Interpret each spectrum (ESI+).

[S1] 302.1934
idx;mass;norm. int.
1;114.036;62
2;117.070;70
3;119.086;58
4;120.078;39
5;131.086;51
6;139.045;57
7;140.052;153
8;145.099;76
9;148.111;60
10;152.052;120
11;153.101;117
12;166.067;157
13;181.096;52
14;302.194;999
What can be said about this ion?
Ranked ion formulas (unconfirmed): C19H28NS+ 0.19. Fragments with one fitting formula: 148.111 C10H14N+, 131.086 C10H11+, 119.086 C9H11+, 117.070 C9H9+. Retention 5.0 min.

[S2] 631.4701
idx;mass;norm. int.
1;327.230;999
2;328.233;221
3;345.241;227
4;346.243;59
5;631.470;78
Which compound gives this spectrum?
Ion formula probably C40H64NaO4+. Confidence 0.72. Retention 8.1 min.

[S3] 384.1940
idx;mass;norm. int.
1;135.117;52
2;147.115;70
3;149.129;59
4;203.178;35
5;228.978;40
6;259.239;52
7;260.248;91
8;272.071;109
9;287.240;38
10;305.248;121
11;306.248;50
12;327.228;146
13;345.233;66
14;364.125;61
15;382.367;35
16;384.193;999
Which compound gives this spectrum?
Ion formula probably C24H27NNaO2+. A better scan would help confirm this. Retention 8.1 min.

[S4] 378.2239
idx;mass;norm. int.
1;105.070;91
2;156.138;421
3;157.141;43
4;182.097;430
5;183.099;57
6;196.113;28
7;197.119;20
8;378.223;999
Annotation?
[M+H]+ of C28H27N; best candidate, uncertain: 4-(1-phenylethyl)-N-[4-(1-phenylethyl)phenyl]aniline, CC(c1ccccc1)c1ccc(Nc2ccc(C(C)c3ccccc3)cc2)cc1. Retention 8.5 min.

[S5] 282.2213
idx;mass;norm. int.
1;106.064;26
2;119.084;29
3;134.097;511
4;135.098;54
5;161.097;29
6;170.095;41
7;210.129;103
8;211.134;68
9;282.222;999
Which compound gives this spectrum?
C20H28N+; most likely C20H27N as [M+H]+. No structure assigned. Class: Benzene and substituted derivatives. A better scan would help confirm this. Confidence 0.91. Retention 8.5 min.
Peaks: 134.097 C9H12N+; 282.222 C20H28N+ precursor
Possible structures for C20H27N [M+H]+ (probability): N-phenyl-4-(2,4,4-trimethylpentan-2-yl)aniline, CC(C)(C)CC(C)(C)c1ccc(Nc2ccccc2)cc1 0.29; DBDPA, CC(C)(C)c1ccc(Nc2ccc(C(C)(C)C)cc2)cc1 0.03; none of these 0.68

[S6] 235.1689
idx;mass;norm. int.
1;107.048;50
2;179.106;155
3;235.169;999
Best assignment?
C15H23O2+; most likely C15H22O2 as [M+H]+. No structure assigned. Class: Benzene and substituted derivatives. A better scan would help confirm this. Confidence 0.92. Retention 5.3 min.
Peaks: 107.048 C7H7O+; 179.106 C11H15O2+ (C4H8 lost); 235.169 C15H23O2+ precursor

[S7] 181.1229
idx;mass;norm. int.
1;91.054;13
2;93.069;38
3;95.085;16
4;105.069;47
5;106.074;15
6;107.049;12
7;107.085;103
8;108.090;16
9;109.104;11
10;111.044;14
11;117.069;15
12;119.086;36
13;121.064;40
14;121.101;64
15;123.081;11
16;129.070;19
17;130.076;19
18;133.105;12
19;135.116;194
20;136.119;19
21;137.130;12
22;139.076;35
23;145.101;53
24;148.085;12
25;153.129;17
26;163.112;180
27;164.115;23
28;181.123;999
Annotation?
Likely Dihydroactinidiolide, CC1(C)CCCC2(C)OC(=O)C=C12 (C11H16O2, [M+H]+). Class: Benzofurans. Confidence 0.81. Retention 3.2 min.
Peaks: 91.054 C7H7+ (C4H10O2 lost); 93.069 C7H9+ (C4H8O2 lost); 95.085 C7H11+ (C4H6O2 lost); 105.069 C8H9+ (C3H8O2 lost); 107.049 C7H7O+ (C4H10O lost); 107.085 C8H11+ (C3H6O2 lost); 111.044 C6H7O2+ (C5H10 lost); 117.069 C9H9+ (C2H8O2 lost); 119.086 C9H11+ (C2H6O2 lost); 121.064 C8H9O+ (C3H8O lost); 121.101 C9H13+ (C2H4O2 lost); 123.081 C8H11O+ (C3H6O lost); 129.070 C10H9+ (CH8O2 lost); 135.116 C10H15+ (CH2O2 lost); 139.076 C8H11O2+ (C3H6 lost); 145.101 C11H13+ (2 H2O lost); 163.112 C11H15O+ (H2O lost); 181.123 C11H17O2+ precursor
Possible structures for C11H16O2 [M+H]+ (probability): Dihydroactinidiolide, CC1(C)CCCC2(C)OC(=O)C=C12 0.81; none of these 0.19

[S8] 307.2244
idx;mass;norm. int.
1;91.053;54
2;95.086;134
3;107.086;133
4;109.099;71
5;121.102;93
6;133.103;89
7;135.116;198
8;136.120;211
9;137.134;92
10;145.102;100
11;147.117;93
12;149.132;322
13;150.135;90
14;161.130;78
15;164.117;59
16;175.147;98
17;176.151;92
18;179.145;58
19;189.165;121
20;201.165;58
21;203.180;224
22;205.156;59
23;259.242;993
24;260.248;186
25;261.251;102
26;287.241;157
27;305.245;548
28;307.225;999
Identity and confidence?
Fragments with one fitting formula: 149.132 C11H17+, 135.116 C10H15+, 107.086 C8H11+, 95.086 C7H11+. Retention 7.8 min.

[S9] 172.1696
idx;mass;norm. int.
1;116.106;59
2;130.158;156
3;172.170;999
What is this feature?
Composition C10H22NO+; not identified further. A better scan would help confirm this. Retention 3.4 min.

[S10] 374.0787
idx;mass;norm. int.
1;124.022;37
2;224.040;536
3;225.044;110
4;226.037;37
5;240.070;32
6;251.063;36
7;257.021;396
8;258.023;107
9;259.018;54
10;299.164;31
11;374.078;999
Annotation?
C21H16N3S2+; most likely C21H15N3S2 as [M+H]+. No structure assigned. Confidence 0.79. Retention 7.6 min.
Peaks: 124.022 C6H6NS+; 224.040 C13H8N2S+•; 251.063 C15H11N2S+; 257.021 C13H9N2S2+; 374.078 C21H16N3S2+ precursor

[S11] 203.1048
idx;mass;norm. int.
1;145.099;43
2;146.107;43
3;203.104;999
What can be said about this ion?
C11H16NaO2+; most likely C11H16O2 as [M+Na]+. No structure assigned. A better scan would help confirm this. Confidence 0.72. Retention 3.2 min.
Possible structures for C11H16O2 [M+Na]+ (probability): Dihydroactinidiolide, CC1(C)CCCC2(C)OC(=O)C=C12 0.28; none of these 0.72

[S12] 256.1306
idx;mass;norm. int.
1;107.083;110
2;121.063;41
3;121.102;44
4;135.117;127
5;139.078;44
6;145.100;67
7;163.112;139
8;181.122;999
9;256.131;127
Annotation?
C14H19NNaO2+; most likely C14H19NO2 as [M+Na]+. No structure assigned. Another ion of the same compound would help confirm this. Confidence 0.70. Retention 3.2 min.
Peaks: 121.063 C6H10NaO+; 121.102 C9H13+; 135.117 C10H15+; 145.100 C11H13+; 163.112 C11H15O+ (C3H4NNaO lost); 181.122 C11H17O2+ (C3H2NNa lost); 256.131 C14H19NNaO2+ precursor

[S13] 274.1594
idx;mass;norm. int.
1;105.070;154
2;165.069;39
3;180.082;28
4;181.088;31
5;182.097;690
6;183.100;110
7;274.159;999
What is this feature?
C20H20N+; most likely C20H19N as [M+H]+. No structure assigned. Class: Benzene and substituted derivatives. A better scan would help confirm this. Confidence 0.93. Retention 6.9 min.
Peaks: 105.070 C8H9+; 182.097 C13H12N+ (C7H8 lost); 274.159 C20H20N+ precursor

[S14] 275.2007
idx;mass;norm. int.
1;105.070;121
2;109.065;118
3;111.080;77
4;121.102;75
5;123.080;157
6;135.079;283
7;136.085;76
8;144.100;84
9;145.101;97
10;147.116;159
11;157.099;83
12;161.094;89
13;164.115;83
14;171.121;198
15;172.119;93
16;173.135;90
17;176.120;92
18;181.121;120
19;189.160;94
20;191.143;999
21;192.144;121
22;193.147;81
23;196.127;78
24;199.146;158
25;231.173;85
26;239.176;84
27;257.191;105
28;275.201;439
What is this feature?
Composition C18H27O2+; not identified further. A better scan would help confirm this. Confidence 0.93. Retention 5.7 min.
Peaks: 105.070 C8H9+; 109.065 C7H9O+; 111.080 C7H11O+; 123.080 C8H11O+; 145.101 C11H13+; 147.116 C11H15+; 191.143 C13H19O+ (C5H8O lost); 257.191 C18H25O+ (H2O lost); 275.201 C18H27O2+ precursor

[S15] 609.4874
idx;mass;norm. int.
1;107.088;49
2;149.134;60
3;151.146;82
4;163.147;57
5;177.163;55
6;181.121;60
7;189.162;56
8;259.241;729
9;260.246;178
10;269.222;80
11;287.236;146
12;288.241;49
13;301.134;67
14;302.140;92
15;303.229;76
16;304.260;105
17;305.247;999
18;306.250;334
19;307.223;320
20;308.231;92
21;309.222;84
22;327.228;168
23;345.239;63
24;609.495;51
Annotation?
Ion formula probably C40H65O4+. Another ion of the same compound would help confirm this. Confidence 0.74. Retention 8.1 min.
Peaks: 163.147 C12H19+; 177.163 C13H21+; 259.241 C19H31+; 287.236 C20H31O+; 305.247 C20H33O2+; 309.222 C22H29O+; 609.495 C40H65O4+ precursor

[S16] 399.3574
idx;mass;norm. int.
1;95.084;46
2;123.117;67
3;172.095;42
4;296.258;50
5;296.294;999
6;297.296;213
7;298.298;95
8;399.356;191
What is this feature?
[M+H]+ of C23H46N2O3; probably pendecamaine, CCCCCCCCCCCCCCCC(=O)NCCC[N+](C)(C)CC(=O)[O-] or a near isomer. Class: Carboxylic acids and derivatives. Confidence 0.80. Retention 4.9 min.
Peaks: 123.117 C9H15+; 296.258 C18H34NO2+; 296.294 C19H38NO+; 399.356 C23H47N2O3+ precursor
Possible structures for C23H46N2O3 [M+H]+ (probability): pendecamaine, CCCCCCCCCCCCCCCC(=O)NCCC[N+](C)(C)CC(=O)[O-] 0.80; none of these 0.20

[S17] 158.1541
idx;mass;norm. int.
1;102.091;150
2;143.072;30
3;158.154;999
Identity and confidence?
C9H20NO+; most likely C9H19NO as [M+H]+. No structure assigned. A better scan would help confirm this. Confidence 0.85. Retention 3.3 min.
Peaks: 102.091 C5H12NO+ (C4H8 lost); 158.154 C9H20NO+ precursor

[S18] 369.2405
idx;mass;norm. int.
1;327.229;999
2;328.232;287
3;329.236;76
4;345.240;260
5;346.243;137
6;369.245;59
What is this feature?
Ranked ion formulas (unconfirmed): C24H33O3+ 0.11. Precursor loses C2H2O to 327.229. Retention 8.1 min.

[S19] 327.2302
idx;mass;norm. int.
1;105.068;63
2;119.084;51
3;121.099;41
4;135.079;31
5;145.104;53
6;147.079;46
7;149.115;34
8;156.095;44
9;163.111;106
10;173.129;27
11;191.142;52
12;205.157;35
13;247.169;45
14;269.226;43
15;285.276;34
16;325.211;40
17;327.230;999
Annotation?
Ion formula probably C20H32NaO2+. A better scan would help confirm this. Confidence 0.69. Retention 7.5 min.
Peaks: 135.079 C7H12NaO+; 147.079 C8H12NaO+; 163.111 C11H15O+; 247.169 C16H23O2+ (C4H9Na lost); 269.226 C20H29+ (H3NaO2 lost); 327.230 C20H32NaO2+ precursor

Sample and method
Species: Cyanobacteria
Mass spectrometer: maXis
Data set: Cyanobacteria Plate 32 33 34
Tags: cyanobacterial extracts
